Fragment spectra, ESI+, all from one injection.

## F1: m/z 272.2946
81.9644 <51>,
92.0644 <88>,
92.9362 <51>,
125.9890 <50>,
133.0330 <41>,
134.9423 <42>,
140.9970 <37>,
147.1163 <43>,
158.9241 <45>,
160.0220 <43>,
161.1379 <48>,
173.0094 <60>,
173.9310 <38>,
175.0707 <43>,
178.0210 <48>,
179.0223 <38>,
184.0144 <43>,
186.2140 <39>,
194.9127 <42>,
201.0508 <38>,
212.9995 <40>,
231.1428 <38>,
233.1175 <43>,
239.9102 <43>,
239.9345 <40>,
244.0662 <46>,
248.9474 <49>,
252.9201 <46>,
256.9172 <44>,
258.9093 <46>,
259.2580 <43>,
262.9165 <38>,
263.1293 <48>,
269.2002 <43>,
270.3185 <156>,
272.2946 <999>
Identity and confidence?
Tentative composition C17H38NO+. This scan alone may not settle the call. Retention 6.1 min.

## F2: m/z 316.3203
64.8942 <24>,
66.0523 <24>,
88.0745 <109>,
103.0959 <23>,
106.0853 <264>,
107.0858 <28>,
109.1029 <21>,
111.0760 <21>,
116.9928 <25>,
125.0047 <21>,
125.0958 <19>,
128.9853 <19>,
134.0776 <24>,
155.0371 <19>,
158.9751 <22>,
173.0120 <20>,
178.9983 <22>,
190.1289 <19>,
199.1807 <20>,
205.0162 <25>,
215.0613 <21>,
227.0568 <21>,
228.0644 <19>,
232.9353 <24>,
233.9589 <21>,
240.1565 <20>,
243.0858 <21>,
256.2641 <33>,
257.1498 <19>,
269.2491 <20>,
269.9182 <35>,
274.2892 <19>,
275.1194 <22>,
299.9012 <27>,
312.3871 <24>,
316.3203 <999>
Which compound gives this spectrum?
The ion is C19H42NO2+. This scan alone may not settle the call. (p = 0.97). Retention 5.9 min.
Peak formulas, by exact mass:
- m/z 125.0958 C8H13O+
- m/z 256.2641 C16H34NO+ (loss of C3H8O)
- m/z 316.3203 precursor

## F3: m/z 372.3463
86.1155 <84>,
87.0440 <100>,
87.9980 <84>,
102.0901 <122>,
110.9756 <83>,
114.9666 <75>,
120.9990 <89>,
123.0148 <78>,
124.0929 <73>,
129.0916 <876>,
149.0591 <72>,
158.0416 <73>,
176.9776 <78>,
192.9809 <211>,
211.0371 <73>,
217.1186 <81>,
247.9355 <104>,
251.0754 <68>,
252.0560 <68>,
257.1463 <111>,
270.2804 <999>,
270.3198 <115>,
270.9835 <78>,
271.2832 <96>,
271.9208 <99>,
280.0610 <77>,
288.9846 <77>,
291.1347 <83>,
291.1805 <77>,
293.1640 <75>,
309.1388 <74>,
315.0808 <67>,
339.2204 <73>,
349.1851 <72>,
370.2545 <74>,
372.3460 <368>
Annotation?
Tentative composition C22H46NO3+. (p = 0.57). Retention 6.5 min.
Peak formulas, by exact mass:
- m/z 87.0440 C4H7O2+
- m/z 102.0901 C5H12NO+
- m/z 129.0916 C7H13O2+
- m/z 270.2804 C17H36NO+
- m/z 372.3460 precursor

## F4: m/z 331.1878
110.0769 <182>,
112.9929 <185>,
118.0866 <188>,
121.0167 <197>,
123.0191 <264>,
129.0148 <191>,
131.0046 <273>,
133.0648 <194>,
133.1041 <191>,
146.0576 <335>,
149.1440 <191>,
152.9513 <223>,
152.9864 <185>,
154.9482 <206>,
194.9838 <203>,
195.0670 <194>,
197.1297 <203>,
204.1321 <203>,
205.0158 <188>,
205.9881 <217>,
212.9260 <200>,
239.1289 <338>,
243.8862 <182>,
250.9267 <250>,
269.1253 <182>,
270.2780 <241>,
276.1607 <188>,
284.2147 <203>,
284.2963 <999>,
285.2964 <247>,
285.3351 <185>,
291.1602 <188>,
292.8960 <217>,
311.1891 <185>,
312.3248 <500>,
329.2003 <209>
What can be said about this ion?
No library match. No confident formula. Small ions: 118.0866 C5H12NO2+. Retention 6.4 min.

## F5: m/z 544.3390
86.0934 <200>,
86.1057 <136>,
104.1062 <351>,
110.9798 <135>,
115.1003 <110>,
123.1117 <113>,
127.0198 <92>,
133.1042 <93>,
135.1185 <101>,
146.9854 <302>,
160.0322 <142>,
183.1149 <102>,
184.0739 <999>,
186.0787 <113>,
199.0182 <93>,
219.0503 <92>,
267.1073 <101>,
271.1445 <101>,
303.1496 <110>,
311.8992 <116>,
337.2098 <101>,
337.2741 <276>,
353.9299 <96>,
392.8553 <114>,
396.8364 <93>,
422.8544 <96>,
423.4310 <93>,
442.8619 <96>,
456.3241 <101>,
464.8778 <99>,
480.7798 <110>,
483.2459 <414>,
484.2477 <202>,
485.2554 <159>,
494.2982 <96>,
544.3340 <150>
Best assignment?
Tentatively the lipid LPC 20:4 (C28H50NO7P, [M+H]+). (p = 0.58). Retention 6.4 min.
Peak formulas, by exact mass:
- m/z 104.1062 C5H14NO+
- m/z 146.9854 C4H4O4P+
- m/z 271.1445 C14H24O3P+
- m/z 337.2741 C21H37O3+
- m/z 456.3241 C25H47NO4P+ (loss of C3H4O3)
- m/z 494.2982 C27H45NO5P+ (loss of CH6O2)
- m/z 544.3340 precursor

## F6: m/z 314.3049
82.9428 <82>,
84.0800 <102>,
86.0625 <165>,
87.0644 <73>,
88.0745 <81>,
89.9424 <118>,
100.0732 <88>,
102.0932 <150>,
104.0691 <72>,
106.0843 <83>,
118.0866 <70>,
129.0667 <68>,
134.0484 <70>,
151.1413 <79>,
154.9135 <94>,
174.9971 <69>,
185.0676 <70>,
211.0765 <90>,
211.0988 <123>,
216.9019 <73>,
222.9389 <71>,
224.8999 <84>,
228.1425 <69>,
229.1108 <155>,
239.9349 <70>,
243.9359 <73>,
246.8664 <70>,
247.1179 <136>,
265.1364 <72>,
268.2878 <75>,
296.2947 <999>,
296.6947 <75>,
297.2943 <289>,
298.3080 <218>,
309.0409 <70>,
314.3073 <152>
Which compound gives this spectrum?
Tentative composition C19H40NO2+. Retention 6.3 min.

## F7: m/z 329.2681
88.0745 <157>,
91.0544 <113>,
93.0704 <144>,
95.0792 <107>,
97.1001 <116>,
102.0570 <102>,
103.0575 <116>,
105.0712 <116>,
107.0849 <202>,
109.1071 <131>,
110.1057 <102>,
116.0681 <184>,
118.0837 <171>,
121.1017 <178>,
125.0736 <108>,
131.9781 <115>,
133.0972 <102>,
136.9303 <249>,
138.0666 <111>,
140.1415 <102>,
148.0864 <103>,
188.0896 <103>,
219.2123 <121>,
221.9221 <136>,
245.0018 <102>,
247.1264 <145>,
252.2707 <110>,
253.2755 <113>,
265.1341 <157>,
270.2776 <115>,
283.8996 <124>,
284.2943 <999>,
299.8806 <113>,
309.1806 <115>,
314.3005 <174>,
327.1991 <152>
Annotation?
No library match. No confident formula. Small ions: 121.1017 C9H13+, 97.1001 C7H13+, 93.0704 C7H9+, 91.0544 C7H7+, 88.0745 C4H10NO+. Retention 6.3 min.

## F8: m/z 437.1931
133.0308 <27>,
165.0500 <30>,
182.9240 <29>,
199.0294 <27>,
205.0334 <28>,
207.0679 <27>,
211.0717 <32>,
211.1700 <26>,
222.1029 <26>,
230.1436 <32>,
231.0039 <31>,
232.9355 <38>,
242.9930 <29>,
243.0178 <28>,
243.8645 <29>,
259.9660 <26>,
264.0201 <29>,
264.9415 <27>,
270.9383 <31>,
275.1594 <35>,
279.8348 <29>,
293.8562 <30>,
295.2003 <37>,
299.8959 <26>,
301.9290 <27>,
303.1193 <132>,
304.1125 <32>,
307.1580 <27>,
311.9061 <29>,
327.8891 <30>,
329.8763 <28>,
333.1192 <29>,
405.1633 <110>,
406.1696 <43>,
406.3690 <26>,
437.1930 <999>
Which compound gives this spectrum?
Tentative composition C24H30NaO6+. Retention 6.4 min.

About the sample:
Organism: Homo sapiens
Mass spectrometer: maXis
Preparation in this study: Breast milk extracted with different solvents; C18 reversed-phase UHPLC, Bruker maXis Impact, positive mode LC-MS/MS.
Study design: Human breast milk was extracted with different solvents to compare extraction efficiency for untargeted metabolomics. Runs include blanks, dilution tests and solvent screen samples.
Method: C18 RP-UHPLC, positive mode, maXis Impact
Material: breast milk
Data set: Breast Milk metabolomics - Solvent Screen
Accession: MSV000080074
